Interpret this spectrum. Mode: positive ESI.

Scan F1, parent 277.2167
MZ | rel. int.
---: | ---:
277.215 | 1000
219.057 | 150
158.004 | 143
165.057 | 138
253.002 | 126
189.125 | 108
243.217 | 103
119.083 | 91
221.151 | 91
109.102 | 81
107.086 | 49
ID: Ion formula probably C18H29O2+. A better scan would help confirm this. tR 5.7 min.

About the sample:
Species: Homo sapiens
MS platform: maXis
Preparation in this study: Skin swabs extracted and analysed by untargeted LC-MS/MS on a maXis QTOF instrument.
Clinical group: psoriasis
Material: skin swab
Dataset: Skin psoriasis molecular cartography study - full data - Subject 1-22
